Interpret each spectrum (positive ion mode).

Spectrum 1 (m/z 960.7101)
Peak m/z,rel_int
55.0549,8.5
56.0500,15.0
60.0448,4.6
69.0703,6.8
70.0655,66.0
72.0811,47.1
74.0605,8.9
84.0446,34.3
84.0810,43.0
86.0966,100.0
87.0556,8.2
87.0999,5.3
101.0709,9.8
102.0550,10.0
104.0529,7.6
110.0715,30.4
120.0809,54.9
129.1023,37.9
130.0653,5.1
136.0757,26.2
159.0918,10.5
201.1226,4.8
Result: Low-mass fragments fit 159.0918 C10H11N2+, 136.0757 C8H10NO+, 130.0653 C9H8N+, 129.1023 C6H13N2O+, 120.0809 C8H10N+, 110.0715 C5H8N3+, 102.0550 C4H8NO2+, 101.0709 C4H9N2O+, 87.0556 C3H7N2O+, 86.0966 C5H12N+, 84.0810 C5H10N+, 84.0446 C4H6NO+, 74.0605 C3H8NO+, 72.0811 C4H10N+, 70.0655 C4H8N+, 69.0703 C5H9+, 56.0500 C3H6N+, 55.0549 C4H7+. Often a marker: 136.0757 (tyrosine immonium), 120.0809 (phenylalanine immonium), 110.0715 (histidine immonium); isomers are possible. No confident formula. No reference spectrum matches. Elutes at 5.1 min.

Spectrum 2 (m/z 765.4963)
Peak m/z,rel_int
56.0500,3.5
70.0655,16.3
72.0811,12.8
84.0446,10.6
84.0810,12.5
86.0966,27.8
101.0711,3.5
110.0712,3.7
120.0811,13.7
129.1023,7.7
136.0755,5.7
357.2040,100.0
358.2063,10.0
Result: Low-mass fragments fit 129.1023 C6H13N2O+, 120.0811 C8H10N+, 86.0966 C5H12N+, 84.0810 C5H10N+, 84.0446 C4H6NO+, 72.0811 C4H10N+, 70.0655 C4H8N+. Often a marker: 86.0966 (leucine or isoleucine immonium), 70.0655 (proline immonium); isomers are possible. No confident formula. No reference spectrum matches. Elutes at 5.1 min.

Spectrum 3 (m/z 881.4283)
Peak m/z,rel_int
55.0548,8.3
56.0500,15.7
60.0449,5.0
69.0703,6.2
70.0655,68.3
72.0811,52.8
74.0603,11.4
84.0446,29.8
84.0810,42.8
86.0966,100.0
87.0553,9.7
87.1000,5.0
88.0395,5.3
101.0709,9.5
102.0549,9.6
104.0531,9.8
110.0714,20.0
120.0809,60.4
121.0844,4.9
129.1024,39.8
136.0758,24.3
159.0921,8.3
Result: Low-mass fragments fit 159.0921 C10H11N2+, 136.0758 C8H10NO+, 129.1024 C6H13N2O+, 120.0809 C8H10N+, 110.0714 C5H8N3+, 102.0549 C4H8NO2+, 101.0709 C4H9N2O+, 88.0395 C3H6NO2+, 87.0553 C3H7N2O+, 86.0966 C5H12N+, 84.0810 C5H10N+, 84.0446 C4H6NO+, 74.0603 C3H8NO+, 72.0811 C4H10N+, 70.0655 C4H8N+, 69.0703 C5H9+, 56.0500 C3H6N+, 55.0548 C4H7+. Often a marker: 136.0758 (tyrosine immonium), 120.0809 (phenylalanine immonium), 110.0714 (histidine immonium); isomers are possible. No confident formula. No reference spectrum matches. Elutes at 5.2 min.

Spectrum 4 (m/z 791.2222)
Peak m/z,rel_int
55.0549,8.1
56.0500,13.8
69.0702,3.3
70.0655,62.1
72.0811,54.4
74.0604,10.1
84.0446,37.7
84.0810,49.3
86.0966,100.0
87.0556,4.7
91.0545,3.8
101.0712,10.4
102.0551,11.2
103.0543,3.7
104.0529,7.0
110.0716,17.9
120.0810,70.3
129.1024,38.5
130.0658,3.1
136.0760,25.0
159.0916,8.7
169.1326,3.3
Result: Low-mass fragments fit 159.0916 C10H11N2+, 136.0760 C8H10NO+, 129.1024 C6H13N2O+, 120.0810 C8H10N+, 102.0551 C4H8NO2+, 101.0712 C4H9N2O+, 86.0966 C5H12N+, 84.0810 C5H10N+, 84.0446 C4H6NO+, 74.0604 C3H8NO+, 72.0811 C4H10N+, 70.0655 C4H8N+, 56.0500 C3H6N+, 55.0549 C4H7+. Often a marker: 136.0760 (tyrosine immonium), 120.0810 (phenylalanine immonium), 86.0966 (leucine or isoleucine immonium); isomers are possible. No confident formula. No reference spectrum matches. Elutes at 5.2 min.

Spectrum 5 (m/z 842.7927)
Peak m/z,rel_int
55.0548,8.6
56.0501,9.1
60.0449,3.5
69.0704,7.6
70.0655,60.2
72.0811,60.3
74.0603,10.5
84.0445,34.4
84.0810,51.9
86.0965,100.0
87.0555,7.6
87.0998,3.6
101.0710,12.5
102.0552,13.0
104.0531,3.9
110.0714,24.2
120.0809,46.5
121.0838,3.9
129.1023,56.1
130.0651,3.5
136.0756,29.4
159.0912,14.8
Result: Low-mass fragments fit 159.0912 C10H11N2+, 129.1023 C6H13N2O+, 120.0809 C8H10N+, 110.0714 C5H8N3+, 102.0552 C4H8NO2+, 101.0710 C4H9N2O+, 87.0555 C3H7N2O+, 86.0965 C5H12N+, 84.0810 C5H10N+, 84.0445 C4H6NO+, 74.0603 C3H8NO+, 72.0811 C4H10N+, 70.0655 C4H8N+, 69.0704 C5H9+, 56.0501 C3H6N+, 55.0548 C4H7+. Often a marker: 120.0809 (phenylalanine immonium), 110.0714 (histidine immonium), 86.0965 (leucine or isoleucine immonium); isomers are possible. No confident formula. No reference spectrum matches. Elutes at 5.3 min.

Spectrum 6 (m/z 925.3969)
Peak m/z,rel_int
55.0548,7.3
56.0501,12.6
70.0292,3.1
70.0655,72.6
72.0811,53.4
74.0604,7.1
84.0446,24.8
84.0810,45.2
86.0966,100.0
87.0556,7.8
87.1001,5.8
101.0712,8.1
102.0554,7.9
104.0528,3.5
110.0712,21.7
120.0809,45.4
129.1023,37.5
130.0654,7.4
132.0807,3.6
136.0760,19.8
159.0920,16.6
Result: Low-mass fragments fit 159.0920 C10H11N2+, 136.0760 C8H10NO+, 130.0654 C9H8N+, 129.1023 C6H13N2O+, 120.0809 C8H10N+, 110.0712 C5H8N3+, 102.0554 C4H8NO2+, 101.0712 C4H9N2O+, 87.0556 C3H7N2O+, 86.0966 C5H12N+, 84.0810 C5H10N+, 84.0446 C4H6NO+, 74.0604 C3H8NO+, 72.0811 C4H10N+, 70.0655 C4H8N+, 56.0501 C3H6N+, 55.0548 C4H7+. Often a marker: 159.0920 (tryptophan immonium), 136.0760 (tyrosine immonium), 120.0809 (phenylalanine immonium); isomers are possible. No confident formula. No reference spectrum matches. Elutes at 5.3 min.

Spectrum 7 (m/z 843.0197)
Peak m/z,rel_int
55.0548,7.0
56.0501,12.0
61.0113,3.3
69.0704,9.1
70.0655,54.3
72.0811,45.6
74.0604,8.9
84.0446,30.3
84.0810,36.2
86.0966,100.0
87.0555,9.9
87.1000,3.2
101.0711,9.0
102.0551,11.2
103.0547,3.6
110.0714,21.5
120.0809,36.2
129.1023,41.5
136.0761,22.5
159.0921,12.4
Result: Low-mass fragments fit 159.0921 C10H11N2+, 136.0761 C8H10NO+, 129.1023 C6H13N2O+, 120.0809 C8H10N+, 110.0714 C5H8N3+, 102.0551 C4H8NO2+, 101.0711 C4H9N2O+, 87.0555 C3H7N2O+, 86.0966 C5H12N+, 84.0810 C5H10N+, 84.0446 C4H6NO+, 74.0604 C3H8NO+, 72.0811 C4H10N+, 70.0655 C4H8N+, 69.0704 C5H9+, 56.0501 C3H6N+, 55.0548 C4H7+. Often a marker: 136.0761 (tyrosine immonium), 120.0809 (phenylalanine immonium), 110.0714 (histidine immonium); isomers are possible. No confident formula. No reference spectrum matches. Elutes at 5.4 min.

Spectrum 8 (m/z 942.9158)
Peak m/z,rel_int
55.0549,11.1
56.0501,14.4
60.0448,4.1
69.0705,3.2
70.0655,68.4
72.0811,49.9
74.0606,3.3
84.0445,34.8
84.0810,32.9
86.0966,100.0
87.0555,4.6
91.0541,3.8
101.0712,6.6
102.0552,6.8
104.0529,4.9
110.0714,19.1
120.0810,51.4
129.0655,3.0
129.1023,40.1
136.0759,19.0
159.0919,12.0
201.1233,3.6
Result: Low-mass fragments fit 159.0919 C10H11N2+, 136.0759 C8H10NO+, 129.1023 C6H13N2O+, 120.0810 C8H10N+, 110.0714 C5H8N3+, 102.0552 C4H8NO2+, 101.0712 C4H9N2O+, 86.0966 C5H12N+, 84.0810 C5H10N+, 84.0445 C4H6NO+, 72.0811 C4H10N+, 70.0655 C4H8N+, 56.0501 C3H6N+, 55.0549 C4H7+. Often a marker: 136.0759 (tyrosine immonium), 120.0810 (phenylalanine immonium), 110.0714 (histidine immonium); isomers are possible. No confident formula. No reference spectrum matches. Elutes at 5.8 min.
